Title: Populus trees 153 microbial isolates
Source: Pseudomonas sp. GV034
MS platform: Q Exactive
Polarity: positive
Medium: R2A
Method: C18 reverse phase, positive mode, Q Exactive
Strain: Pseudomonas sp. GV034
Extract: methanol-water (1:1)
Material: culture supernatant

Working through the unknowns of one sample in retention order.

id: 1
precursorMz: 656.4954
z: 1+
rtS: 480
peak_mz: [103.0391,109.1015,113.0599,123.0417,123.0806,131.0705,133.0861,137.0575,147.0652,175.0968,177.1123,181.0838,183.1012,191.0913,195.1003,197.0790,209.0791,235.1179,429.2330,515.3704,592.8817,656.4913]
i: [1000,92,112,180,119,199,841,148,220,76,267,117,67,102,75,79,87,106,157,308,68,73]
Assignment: Low-mass fragments fit 133.0861 C6H13O3+, 131.0705 C6H11O3+, 123.0806 C8H11O+, 113.0599 C6H9O2+, 109.1015 C8H13+, 103.0391 C4H7O3+. Often a marker: 133.0861 (polyethylene glycol unit); isomers are possible.

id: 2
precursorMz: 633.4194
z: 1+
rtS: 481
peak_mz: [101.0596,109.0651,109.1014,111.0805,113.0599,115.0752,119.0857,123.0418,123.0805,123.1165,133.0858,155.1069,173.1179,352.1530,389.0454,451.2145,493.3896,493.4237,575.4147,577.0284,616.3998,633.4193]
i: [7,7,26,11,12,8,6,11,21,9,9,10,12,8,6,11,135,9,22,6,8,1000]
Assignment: Ion C31H62NaO11+, likely [M+Na]+ of C31H62O11; structure open. Likely class: Carboxylic acids and derivatives. This ion alone may not settle the call.
Peak assignments: 633.4193 C31H62NaO11+ (precursor); 493.4237 C29H58NaO4+; 493.3896 C30H53O5+; 451.2145 C18H36NaO11+; 173.1179 C9H17O3+; 155.1069 C9H15O2+; 133.0858 C6H13O3+; 123.1165 C9H15+; 123.0805 C8H11O+; 123.0418 C5H8NaO2+; 119.0857 C9H11+; 115.0752 C6H11O2+; 113.0599 C6H9O2+; 111.0805 C7H11O+; 109.1014 C8H13+; 109.0651 C7H9O+; 101.0596 C5H9O2+

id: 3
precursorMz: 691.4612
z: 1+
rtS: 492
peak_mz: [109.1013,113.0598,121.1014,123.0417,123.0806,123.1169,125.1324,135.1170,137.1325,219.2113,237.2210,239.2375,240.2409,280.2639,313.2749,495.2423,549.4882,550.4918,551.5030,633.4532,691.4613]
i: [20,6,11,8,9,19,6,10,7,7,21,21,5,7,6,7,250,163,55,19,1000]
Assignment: Ion C34H68NaO12+, likely [M+Na]+ of C34H68O12; structure open. Likely class: Carboxylic acids and derivatives. This ion alone may not settle the call.
Peak assignments: 691.4613 C34H68NaO12+ (precursor); 239.2375 C16H31O+; 237.2210 C16H29O+; 135.1170 C10H15+; 123.1169 C9H15+; 121.1014 C9H13+; 109.1013 C8H13+

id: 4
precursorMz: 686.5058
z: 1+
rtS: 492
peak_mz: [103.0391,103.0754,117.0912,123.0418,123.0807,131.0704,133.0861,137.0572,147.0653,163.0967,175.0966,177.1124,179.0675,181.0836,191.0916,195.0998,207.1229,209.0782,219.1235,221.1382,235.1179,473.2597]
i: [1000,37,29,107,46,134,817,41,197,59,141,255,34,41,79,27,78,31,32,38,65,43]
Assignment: Ion C34H72NO12+, likely [M+NH4]+ of C34H68O12; structure open.
Structure candidates for C34H68O12 [M+NH4]+, most likely first: 41% CCCCCCCCCCCCCCOCCOCCOCCOCCOCCOCCOCCOCCOCCOCC(=O)O; 12% CCCCCCCCCCOCCOCCOCCOCCOCCOCCOCCOCCOCCOCC(=O)OC(C)(C)C; 4% CCCCCCCCCCCCCCOC(=O)COCCOCCOCCOCCOCCOCCOCCOCCOCCO (in silico); 43% not listed
Peak assignments: 473.2597 C20H41O12+; 235.1179 C10H19O6+; 207.1229 C9H19O5+; 191.0916 C8H15O5+; 177.1124 C8H17O4+; 175.0966 C8H15O4+; 163.0967 C7H15O4+; 147.0653 C6H11O4+; 133.0861 C6H13O3+; 131.0704 C6H11O3+; 123.0807 C8H11O+; 103.0391 C4H7O3+
